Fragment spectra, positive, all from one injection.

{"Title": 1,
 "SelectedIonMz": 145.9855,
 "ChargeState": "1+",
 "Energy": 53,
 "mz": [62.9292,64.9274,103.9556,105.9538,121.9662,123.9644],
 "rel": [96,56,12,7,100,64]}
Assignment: Likely inorganic or metal-containing ion. Retention 781 s.

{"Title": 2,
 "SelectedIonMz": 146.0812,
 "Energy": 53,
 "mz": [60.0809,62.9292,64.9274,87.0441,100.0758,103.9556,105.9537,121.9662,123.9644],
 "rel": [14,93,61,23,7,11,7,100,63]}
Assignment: Best ion formula, uncertain: C6H12NO3+. This spectrum alone may not be enough to confirm it. Much of the strong signal is not assigned to this ion. The spectrum may be mixed. Retention 769 s.

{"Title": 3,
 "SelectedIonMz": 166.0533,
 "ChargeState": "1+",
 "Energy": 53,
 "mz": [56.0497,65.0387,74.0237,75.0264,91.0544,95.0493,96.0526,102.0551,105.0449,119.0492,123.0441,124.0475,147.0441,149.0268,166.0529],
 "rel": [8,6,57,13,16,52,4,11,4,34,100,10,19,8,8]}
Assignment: Likely Methionine sulfoxide, C[S+]([O-])CCC(N)C(=O)O (C5H11NO3S, [M+H]+). Much of the strong signal is not assigned to this ion. Retention 773 s.

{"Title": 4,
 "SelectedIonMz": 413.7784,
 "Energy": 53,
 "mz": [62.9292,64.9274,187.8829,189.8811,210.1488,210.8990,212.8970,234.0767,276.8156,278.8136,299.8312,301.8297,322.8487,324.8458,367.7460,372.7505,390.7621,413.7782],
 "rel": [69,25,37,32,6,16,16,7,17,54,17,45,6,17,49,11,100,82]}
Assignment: Likely inorganic or metal-containing ion. Retention 783 s.

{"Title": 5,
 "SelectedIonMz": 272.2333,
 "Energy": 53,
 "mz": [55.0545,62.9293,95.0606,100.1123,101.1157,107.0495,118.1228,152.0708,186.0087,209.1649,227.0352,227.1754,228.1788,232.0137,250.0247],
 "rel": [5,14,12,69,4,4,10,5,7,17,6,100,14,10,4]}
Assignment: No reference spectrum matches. Formula candidates: C14H30N3O2+ 0.64. Top candidate: [M+H]+ of C14H29N3O2. Under C14H30N3O2+: main product ions: 227.1754 C12H23N2O2+, 209.1649 C12H21N2O+, 118.1228 C6H16NO+, 107.0495 C7H7O+, 100.1123 C6H14N+, 95.0606 C5H7N2+, 55.0545 C4H7+. Precursor loses C2H7N to 227.1754. Retention 774 s.

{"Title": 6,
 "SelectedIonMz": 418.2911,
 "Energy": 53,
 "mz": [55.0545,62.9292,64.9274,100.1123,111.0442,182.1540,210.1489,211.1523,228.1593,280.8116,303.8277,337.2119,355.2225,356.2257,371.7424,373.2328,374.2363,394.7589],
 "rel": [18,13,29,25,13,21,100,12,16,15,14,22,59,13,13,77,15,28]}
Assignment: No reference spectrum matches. Formula candidates: C20H40N3O6+ 0.65. Top candidate: [M+H]+ of C20H39N3O6. Under C20H40N3O6+: main product ions: 373.2328 C18H33N2O6+, 355.2225 C18H31N2O5+, 337.2119 C18H29N2O4+, 228.1593 C12H22NO3+, 210.1489 C12H20NO2+, 182.1540 C11H20NO+, 111.0442 C6H7O2+, 100.1123 C6H14N+, 55.0545 C4H7+. Precursor loses C2H7N to 373.2328. Retention 779 s.

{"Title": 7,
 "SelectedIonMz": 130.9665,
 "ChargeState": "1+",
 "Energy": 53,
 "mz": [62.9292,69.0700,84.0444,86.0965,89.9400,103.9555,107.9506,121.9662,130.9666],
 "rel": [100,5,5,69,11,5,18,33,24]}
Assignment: Probably not a sample metabolite as such: copper adduct ion, CuC3H4N2+. Retention 777 s.

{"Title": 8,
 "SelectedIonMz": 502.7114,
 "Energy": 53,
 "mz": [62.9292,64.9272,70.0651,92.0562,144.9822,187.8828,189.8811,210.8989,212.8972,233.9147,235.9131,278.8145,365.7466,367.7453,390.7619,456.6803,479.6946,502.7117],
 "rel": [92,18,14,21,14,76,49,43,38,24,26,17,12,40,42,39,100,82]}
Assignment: Likely inorganic or metal-containing ion. Retention 771 s.

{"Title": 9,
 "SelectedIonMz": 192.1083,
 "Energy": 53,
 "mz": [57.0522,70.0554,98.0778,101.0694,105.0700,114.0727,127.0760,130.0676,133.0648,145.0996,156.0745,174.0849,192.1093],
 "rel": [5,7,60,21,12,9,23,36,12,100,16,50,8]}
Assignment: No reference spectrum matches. No formula scored well. Retention 777 s.

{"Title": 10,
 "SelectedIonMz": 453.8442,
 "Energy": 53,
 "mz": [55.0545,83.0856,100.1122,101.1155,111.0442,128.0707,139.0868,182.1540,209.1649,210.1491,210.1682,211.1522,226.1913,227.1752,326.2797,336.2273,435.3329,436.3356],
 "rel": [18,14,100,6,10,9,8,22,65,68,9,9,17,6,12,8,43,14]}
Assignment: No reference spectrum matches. No formula scored well. Small ions: 139.0868 C7H11N2O+, 128.0707 C6H10NO2+, 111.0442 C6H7O2+, 100.1122 C6H14N+, 83.0856 C6H11+, 55.0545 C4H7+. The spectrum may be mixed. Retention 779 s.

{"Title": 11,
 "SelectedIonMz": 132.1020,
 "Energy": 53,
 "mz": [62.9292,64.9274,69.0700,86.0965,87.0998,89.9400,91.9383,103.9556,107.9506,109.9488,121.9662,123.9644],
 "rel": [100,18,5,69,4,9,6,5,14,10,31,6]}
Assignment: C6H14NO2+; most likely C6H13NO2 as [M+H]+. No structure assigned. Much of the strong signal is not assigned to this ion. Retention 781 s.

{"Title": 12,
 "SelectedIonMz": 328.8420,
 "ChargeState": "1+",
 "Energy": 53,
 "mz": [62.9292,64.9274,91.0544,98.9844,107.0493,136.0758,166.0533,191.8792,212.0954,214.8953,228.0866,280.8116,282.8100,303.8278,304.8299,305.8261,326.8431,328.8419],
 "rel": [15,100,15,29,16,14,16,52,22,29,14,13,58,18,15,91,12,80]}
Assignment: Likely inorganic or metal-containing ion. Retention 775 s.

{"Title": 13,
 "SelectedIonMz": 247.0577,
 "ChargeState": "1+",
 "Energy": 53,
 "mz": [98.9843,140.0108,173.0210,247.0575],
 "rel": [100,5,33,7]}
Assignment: Likely glycero-3-phospho-(1'-glycerol), O=P(O)(OCC(O)CO)OCC(O)CO (C6H15O8P, [M+H]+). Retention 782 s.
Possible structures for C6H15O8P [M+H]+ (probability): 72% glycero-3-phospho-(1'-glycerol), O=P(O)(OCC(O)CO)OCC(O)CO; 4% O=P(O)(OCC(O)CO)OC(CO)CO; 24% not listed
Annotated peaks: m/z 98.9843 H4O4P+ loss of C6H12O4; m/z 173.0210 C3H10O6P+ loss of C3H6O2; m/z 247.0575 precursor

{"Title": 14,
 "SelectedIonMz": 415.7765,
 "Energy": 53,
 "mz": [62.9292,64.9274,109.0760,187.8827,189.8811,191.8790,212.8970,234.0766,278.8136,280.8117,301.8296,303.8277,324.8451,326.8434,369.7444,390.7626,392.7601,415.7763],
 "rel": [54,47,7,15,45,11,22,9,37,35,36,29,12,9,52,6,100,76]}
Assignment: Likely inorganic or metal-containing ion. Retention 783 s.

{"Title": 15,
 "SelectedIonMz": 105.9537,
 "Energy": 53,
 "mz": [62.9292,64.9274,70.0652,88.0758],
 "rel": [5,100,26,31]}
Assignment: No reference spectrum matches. No formula scored well. Retention 773 s.

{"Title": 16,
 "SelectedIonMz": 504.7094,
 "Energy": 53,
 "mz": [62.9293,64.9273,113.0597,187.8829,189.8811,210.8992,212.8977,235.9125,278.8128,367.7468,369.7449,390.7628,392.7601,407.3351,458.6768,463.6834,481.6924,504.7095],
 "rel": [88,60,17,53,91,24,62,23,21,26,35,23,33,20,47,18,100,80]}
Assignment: Likely inorganic or metal-containing ion. Retention 772 s.

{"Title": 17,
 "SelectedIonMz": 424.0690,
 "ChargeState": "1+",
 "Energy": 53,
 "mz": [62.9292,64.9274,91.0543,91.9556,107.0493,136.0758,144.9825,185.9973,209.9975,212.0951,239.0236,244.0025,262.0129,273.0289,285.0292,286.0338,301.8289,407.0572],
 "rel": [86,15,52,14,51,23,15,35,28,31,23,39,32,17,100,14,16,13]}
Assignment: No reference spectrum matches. No formula scored well. Small ions: 136.0758 C8H10NO+, 107.0493 C7H7O+, 91.0543 C7H7+. Retention 779 s.

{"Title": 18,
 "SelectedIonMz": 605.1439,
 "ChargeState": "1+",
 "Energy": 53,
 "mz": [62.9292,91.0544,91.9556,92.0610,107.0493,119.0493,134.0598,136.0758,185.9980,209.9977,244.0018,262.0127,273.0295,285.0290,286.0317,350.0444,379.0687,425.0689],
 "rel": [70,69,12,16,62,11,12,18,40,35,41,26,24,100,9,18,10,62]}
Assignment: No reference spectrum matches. No formula scored well. Small ions: 136.0758 C8H10NO+, 134.0598 C8H8NO+, 107.0493 C7H7O+, 91.0544 C7H7+. Retention 780 s.

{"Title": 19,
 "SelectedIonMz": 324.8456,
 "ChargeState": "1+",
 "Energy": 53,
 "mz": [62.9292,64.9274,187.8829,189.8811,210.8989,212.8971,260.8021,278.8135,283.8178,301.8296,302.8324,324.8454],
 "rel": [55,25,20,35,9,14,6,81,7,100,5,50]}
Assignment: Likely inorganic or metal-containing ion. Retention 782 s.

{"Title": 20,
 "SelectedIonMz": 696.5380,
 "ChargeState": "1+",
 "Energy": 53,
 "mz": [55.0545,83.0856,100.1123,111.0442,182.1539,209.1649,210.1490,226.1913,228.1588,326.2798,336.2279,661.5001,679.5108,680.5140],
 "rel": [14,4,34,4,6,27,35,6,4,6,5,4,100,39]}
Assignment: Tentatively O=C1CCCCC(=O)NCCCCCCNC(=O)CCCCC(=O)NCCCCCCNC(=O)CCCCC(=O)NCCCCCCN1 or a related isomer (C36H66N6O6, [M+NH4]+). Retention 780 s.
Possible structures for C36H66N6O6 [M+NH4]+ (probability): 36% O=C1CCCCC(=O)NCCCCCCNC(=O)CCCCC(=O)NCCCCCCNC(=O)CCCCC(=O)NCCCCCCN1; 64% not listed
Annotated peaks: m/z 55.0545 C4H7+; m/z 83.0856 C6H11+; m/z 100.1123 C6H14N+; m/z 111.0442 C6H7O2+; m/z 182.1539 C11H20NO+; m/z 209.1649 C12H21N2O+; m/z 210.1490 C12H20NO2+; m/z 226.1913 C12H24N3O+; m/z 228.1588 C12H22NO3+; m/z 326.2798 C18H36N3O2+; m/z 336.2279 C18H30N3O3+; m/z 661.5001 C36H65N6O5+ loss of H2O + NH3; m/z 679.5108 C36H67N6O6+ loss of NH3

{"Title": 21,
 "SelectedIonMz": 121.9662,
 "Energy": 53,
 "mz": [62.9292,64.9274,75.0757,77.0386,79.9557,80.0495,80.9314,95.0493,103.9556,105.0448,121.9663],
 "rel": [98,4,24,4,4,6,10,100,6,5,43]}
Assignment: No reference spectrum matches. No formula scored well. Retention 781 s.

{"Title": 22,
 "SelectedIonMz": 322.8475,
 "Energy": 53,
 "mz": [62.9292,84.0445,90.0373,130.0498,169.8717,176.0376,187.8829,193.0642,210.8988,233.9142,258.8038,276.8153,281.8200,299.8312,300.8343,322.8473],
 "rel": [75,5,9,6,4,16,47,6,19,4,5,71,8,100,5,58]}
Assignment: Likely inorganic or metal-containing ion. Retention 778 s.

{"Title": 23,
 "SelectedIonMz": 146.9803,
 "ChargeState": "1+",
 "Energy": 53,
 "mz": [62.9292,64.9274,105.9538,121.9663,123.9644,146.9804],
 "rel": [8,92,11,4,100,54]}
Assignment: Likely inorganic or metal-containing ion. Retention 781 s.

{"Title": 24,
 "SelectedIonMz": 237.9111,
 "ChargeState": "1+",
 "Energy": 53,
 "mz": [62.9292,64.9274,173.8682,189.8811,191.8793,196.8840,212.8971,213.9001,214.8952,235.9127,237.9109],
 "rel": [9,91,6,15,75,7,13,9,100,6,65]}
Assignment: Likely inorganic or metal-containing ion. Retention 782 s.

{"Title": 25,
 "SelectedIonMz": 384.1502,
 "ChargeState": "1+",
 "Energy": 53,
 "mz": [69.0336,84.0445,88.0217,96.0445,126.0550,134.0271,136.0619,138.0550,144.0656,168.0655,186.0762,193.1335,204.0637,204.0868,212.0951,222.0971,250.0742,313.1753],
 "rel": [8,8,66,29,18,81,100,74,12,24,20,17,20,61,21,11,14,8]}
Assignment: C14H26NO11+; most likely C14H25NO11 as [M+H]+. No structure assigned. Retention 782 s.

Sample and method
Instrument: Thermo Q Exactive Orbitrap
Run type: pooled QC
Method: MS/MS positive mode
This injection: material: Cultured cells; chromatography: HILIC; SeQuant ZIC-pHILIC (150 x 4.2 mm, 5 um)
Dataset: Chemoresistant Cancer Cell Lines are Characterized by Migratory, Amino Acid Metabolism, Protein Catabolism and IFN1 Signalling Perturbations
